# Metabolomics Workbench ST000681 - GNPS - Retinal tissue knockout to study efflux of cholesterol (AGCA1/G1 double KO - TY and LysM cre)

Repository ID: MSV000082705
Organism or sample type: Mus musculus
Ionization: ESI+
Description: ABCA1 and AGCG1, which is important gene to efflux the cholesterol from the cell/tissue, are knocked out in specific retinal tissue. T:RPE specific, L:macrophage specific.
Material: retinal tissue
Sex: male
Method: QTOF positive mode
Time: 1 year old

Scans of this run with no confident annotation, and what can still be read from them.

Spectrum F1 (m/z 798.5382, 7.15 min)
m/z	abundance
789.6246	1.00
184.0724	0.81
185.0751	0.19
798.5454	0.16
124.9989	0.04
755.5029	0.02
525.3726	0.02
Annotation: Ion formula C45H78NNaO7P+; adduct and structure open. Another ion of the same compound would help confirm this. Some main peaks are unassigned, so the spectrum may be mixed.

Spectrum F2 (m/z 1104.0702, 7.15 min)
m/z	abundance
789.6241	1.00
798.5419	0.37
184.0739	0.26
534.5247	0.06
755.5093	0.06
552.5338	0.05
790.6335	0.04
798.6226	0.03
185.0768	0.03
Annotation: Best ion formula, uncertain: C70H139N2O6+. A better scan would help confirm this. Some main peaks are unassigned, so the spectrum may be mixed.

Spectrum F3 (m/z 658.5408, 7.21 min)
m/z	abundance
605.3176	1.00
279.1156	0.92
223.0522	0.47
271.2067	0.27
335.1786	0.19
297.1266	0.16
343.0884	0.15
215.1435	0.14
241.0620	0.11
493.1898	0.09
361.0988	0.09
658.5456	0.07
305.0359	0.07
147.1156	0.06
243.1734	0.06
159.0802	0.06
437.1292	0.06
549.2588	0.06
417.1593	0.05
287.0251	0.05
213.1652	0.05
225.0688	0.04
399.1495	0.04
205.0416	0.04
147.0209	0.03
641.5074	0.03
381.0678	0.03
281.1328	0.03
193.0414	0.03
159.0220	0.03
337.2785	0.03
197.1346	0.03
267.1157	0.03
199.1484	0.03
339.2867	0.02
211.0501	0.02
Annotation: Best ion formula, uncertain: C41H72NO5+. A better scan would help confirm this.

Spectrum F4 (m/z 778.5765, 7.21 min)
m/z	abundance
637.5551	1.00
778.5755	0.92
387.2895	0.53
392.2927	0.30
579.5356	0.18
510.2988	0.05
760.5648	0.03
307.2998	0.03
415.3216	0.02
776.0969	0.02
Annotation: Tentatively the lipid PE O-40:6 (C45H80NO7P, [M+H]+).
Peak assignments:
- 387.2895 C25H39O3+
- 510.2988 C27H45NO6P+
- 579.5356 C37H71O4+
- 637.5551 C43H73O3+
- 778.5755 C45H81NO7P+ precursor

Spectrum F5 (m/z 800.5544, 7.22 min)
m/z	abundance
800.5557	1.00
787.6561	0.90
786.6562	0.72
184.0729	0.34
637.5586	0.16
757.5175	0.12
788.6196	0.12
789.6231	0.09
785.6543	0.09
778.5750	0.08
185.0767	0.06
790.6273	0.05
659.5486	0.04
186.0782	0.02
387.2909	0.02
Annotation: Best ion formula, uncertain: C45H80NNaO7P+. Another ion of the same compound would help confirm this. Some main peaks are unassigned, so the spectrum may be mixed.

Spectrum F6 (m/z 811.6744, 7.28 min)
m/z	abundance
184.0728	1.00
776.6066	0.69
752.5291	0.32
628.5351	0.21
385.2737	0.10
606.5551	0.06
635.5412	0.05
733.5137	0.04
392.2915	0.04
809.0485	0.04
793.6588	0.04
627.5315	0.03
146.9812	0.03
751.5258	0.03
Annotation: Ion formula C47H92N2O6P+; adduct and structure open. A better scan would help confirm this.

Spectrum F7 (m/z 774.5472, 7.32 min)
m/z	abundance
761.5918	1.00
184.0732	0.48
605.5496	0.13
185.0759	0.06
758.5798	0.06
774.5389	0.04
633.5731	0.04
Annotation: Best ion formula, uncertain: C43H78NNaO7P+. Another ion of the same compound would help confirm this.

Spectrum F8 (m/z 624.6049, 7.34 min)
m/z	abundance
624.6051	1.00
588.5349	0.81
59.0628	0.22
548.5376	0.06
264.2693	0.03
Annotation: Reads as inorganic or metal-containing ion.

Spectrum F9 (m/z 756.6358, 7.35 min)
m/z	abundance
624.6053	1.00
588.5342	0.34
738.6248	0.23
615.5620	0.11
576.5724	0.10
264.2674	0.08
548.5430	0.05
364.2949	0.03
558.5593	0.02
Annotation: Probably HexCer 38:1;O2, C44H85NO8, as [M+H]+.
Peak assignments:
- 264.2674 C18H34N+
- 548.5430 C36H70NO2+
- 576.5724 C38H74NO2+
- 624.6053 C43H78NO+
- 738.6248 C44H84NO7+

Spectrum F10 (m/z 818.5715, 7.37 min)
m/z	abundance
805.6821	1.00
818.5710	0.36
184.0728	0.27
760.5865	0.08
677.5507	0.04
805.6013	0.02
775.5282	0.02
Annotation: Best ion formula, uncertain: C45H82NNaO8P+. Some main peaks are unassigned, so the spectrum may be mixed.

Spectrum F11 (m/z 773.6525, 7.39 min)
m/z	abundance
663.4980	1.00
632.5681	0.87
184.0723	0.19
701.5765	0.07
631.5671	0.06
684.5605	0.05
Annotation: Best ion formula, uncertain: C44H90N2O6P+. A better scan would help confirm this.

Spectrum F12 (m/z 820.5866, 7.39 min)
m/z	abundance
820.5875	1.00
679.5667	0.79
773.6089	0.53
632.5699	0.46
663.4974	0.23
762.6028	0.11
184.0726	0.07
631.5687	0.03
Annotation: Ion formula C47H83NO8P+; adduct and structure open. A better scan would help confirm this.

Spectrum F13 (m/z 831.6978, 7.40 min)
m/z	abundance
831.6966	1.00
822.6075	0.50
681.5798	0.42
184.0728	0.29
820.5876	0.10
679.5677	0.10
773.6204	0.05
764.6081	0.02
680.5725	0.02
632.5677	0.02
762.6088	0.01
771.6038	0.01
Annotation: Best ion formula, uncertain: C47H96N2O7P+. A better scan would help confirm this.
Peak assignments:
- 184.0728 C5H15NO4P+
- 773.6204 C43H86N2O7P+
- 831.6966 C47H96N2O7P+ precursor

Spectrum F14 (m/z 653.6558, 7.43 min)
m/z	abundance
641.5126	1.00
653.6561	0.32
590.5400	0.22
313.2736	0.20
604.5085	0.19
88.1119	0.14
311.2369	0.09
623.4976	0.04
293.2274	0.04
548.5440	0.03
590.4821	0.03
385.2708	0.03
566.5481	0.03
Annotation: Reads as inorganic or metal-containing ion. A better scan would help confirm this.

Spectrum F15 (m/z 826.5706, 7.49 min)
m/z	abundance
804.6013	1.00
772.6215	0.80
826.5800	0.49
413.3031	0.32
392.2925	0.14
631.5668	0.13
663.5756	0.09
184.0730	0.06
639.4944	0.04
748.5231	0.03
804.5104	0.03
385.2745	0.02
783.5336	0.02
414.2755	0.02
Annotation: Best ion formula, uncertain: C47H82NNaO7P+. Another ion of the same compound would help confirm this. Some main peaks are unassigned, so the spectrum may be mixed.

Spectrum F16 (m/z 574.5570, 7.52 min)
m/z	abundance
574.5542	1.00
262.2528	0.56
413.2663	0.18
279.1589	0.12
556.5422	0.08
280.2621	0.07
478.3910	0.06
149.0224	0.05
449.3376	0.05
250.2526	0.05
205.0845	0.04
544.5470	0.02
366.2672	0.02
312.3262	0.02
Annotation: Tentatively the lipid Cer 38:2;O2 (C38H73NO3, [M+H-H2O]+).
Peak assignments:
- 250.2526 C17H32N+
- 262.2528 C18H32N+
- 280.2621 C18H34NO+
- 556.5422 C38H70NO+
- 574.5542 C38H72NO2+ precursor
